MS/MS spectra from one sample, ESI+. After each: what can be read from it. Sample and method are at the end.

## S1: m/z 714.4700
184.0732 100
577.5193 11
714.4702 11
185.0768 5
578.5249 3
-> Likely formula C38H68NO9P ([M+H]+, ion C38H69NO9P+). tR 8.2 min.
Assigned peaks: m/z 184.0732 C5H15NO4P+; m/z 577.5193 C37H69O4+; m/z 714.4702 precursor

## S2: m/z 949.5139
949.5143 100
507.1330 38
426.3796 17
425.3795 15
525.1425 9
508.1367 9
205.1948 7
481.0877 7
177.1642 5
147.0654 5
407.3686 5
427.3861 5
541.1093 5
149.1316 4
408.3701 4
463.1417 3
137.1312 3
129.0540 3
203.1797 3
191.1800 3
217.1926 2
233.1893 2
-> [M+Na]+ of C48H78O17; probably CC1OC(OC2C(OC3C(OC4CCC5(C)C(CCC6(C)C5CC=C5C7CC(C)(C)CC(O)C7(C)CCC56C)C4(C)C)OC(C(=O)O)C(O)C3O)OC(CO)C(O)C2O)C(O)C(O)C1O or a near isomer. tR 6.0 min.
Assigned peaks: m/z 129.0540 C6H9O3+; m/z 147.0654 C6H11O4+; m/z 149.1316 C11H17+; m/z 177.1642 C13H21+; m/z 191.1800 C14H23+; m/z 203.1797 C15H23+; m/z 205.1948 C15H25+; m/z 233.1893 C16H25O+; m/z 407.3686 C30H47+; m/z 425.3795 C30H49O+; m/z 949.5143 precursor
Candidates for C48H78O17 [M+Na]+, with the chance of each: CC1OC(OC2C(OC3C(OC4CCC5(C)C(CCC6(C)C5CC=C5C7CC(C)(C)CC(O)C7(C)CCC56C)C4(C)C)OC(C(=O)O)C(O)C3O)OC(CO)C(O)C2O)C(O)C(O)C1O: 14%; none of these: 86%

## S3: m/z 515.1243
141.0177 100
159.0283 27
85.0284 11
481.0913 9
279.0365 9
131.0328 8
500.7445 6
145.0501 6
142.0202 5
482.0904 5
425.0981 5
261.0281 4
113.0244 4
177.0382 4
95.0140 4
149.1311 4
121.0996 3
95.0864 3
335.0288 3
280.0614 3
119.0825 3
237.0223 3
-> Tentative composition C18H27O17+. tR 5.8 min.
Assigned peaks: m/z 85.0284 C4H5O2+; m/z 131.0328 C5H7O4+; m/z 141.0177 C6H5O4+; m/z 145.0501 C6H9O4+; m/z 159.0283 C6H7O5+; m/z 177.0382 C6H9O6+

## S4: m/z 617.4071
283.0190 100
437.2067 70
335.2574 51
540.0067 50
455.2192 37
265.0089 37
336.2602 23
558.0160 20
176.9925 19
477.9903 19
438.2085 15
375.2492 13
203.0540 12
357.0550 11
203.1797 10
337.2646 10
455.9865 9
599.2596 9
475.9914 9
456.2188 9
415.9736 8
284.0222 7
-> Tentative composition C36H57O8+. This ion alone may not settle the call. Much of the strong signal is not assigned to this ion. tR 6.3 min.

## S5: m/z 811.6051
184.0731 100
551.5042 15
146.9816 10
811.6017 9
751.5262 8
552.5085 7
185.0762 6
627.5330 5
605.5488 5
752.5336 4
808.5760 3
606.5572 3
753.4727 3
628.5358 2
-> Likely the lipid PC 38:4 (C46H84NO8P, [M+H]+). What was isolated is the M+1 isotope of that ion. tR 9.1 min.

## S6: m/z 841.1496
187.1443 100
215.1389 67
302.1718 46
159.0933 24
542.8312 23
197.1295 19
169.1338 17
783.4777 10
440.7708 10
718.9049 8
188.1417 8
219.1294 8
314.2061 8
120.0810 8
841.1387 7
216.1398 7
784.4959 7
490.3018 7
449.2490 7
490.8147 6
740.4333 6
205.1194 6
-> Small ions: 169.1338 C9H17N2O+, 120.0810 C8H10N+. tR 5.2 min.

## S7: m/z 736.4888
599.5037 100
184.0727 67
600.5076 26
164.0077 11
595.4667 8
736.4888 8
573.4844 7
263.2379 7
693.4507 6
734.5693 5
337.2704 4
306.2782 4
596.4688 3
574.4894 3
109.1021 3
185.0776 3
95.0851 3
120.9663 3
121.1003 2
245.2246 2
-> Tentative composition C41H71NO8P+. tR 11.3 min.
Assigned peaks: m/z 184.0727 C5H15NO4P+; m/z 263.2379 C18H31O+; m/z 573.4844 C37H65O4+; m/z 599.5037 C39H67O4+; m/z 693.4507 C39H66O8P+ (C2H5N lost); m/z 736.4888 precursor

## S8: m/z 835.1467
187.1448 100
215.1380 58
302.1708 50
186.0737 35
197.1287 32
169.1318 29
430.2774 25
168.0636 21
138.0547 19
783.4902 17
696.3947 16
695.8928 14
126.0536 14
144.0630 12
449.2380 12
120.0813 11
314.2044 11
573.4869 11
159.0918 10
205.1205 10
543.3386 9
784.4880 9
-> Small ions: 120.0813 C8H10N+. tR 5.4 min.

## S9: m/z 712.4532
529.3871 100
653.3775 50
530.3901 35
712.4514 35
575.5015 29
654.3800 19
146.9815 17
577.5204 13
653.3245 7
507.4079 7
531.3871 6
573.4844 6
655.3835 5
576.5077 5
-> Tentatively the lipid PC 28:2;O (C36H68NO9P, [M+Na]+). This ion alone may not settle the call. tR 8.5 min.
Assigned peaks: m/z 146.9815 C2H5NaO4P+; m/z 573.4844 C35H66NaO4+; m/z 575.5015 C35H68NaO4+; m/z 653.3775 C33H59NaO9P+ (C3H9N lost); m/z 712.4514 precursor

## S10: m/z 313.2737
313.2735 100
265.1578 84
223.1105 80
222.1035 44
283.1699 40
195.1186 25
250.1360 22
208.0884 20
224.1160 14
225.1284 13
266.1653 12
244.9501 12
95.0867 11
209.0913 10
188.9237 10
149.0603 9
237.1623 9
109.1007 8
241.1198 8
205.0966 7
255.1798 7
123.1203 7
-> The ion is C19H37O3+. A better scan would help confirm this. Much of the strong signal is not assigned to this ion. tR 7.1 min.

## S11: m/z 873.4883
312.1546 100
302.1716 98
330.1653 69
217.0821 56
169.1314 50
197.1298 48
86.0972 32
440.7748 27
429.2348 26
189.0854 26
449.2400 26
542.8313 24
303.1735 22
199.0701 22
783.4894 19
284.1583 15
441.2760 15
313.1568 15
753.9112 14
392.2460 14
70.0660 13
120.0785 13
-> Small ions: 86.0972 C5H12N+, 70.0660 C4H8N+. Possible markers: 86.0972 (leucine or isoleucine immonium). tR 5.4 min.

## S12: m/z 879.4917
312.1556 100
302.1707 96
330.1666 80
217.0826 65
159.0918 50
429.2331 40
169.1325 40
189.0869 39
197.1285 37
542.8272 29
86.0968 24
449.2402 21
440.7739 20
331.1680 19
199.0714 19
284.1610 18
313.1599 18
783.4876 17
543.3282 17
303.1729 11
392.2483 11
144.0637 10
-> Small ions: 159.0918 C10H11N2+, 86.0968 C5H12N+. Possible markers: 159.0918 (tryptophan immonium), 86.0968 (leucine or isoleucine immonium). tR 5.2 min.

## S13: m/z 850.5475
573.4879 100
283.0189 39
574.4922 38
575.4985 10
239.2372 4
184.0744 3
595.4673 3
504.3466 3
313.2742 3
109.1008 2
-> Tentative composition C43H81NO13P+. tR 13.2 min.
Assigned peaks: m/z 573.4879 C37H65O4+

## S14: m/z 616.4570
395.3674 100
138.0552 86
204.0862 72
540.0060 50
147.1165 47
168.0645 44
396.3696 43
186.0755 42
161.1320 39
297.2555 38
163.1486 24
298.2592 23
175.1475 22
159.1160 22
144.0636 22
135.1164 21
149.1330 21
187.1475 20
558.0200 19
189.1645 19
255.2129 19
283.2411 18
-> Likely formula C37H61NO6 ([M+H]+, ion C37H62NO6+). tR 9.0 min.
Assigned peaks: m/z 135.1164 C10H15+; m/z 138.0552 C7H8NO2+; m/z 147.1165 C11H15+; m/z 149.1330 C11H17+; m/z 159.1160 C12H15+; m/z 161.1320 C12H17+; m/z 163.1486 C12H19+; m/z 168.0645 C8H10NO3+; m/z 175.1475 C13H19+; m/z 186.0755 C8H12NO4+; m/z 187.1475 C14H19+; m/z 189.1645 C14H21+; m/z 204.0862 C8H14NO5+; m/z 283.2411 C21H31+; m/z 395.3674 C29H47+
Candidates for C37H61NO6 [M+H]+, with the chance of each: CCC(C=CC(C)C1CCC2C3CC=C4CC(OC5OC(CO)C(O)C(O)C5NC(C)=O)CCC4(C)C3CCC12C)C(C)C (in silico): 21%; none of these: 79%

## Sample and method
Source given for the study: food metagenome
Acquired on: maXis
Sample metadata: method: C18 reverse phase UHPLC, ESI positive, Bruker maXis impact HD; extract: ethanol-water (19:1); material: Peas_cowpeas_field_peas_or_blackeye_peas_not_dried_cooked_NS_as_to_form_NS_as_to_fat_added_in_cooking; setting: solid material, frozen; food category: food_source_plant
Study: GFOP - Food - Beverage - Data set 1
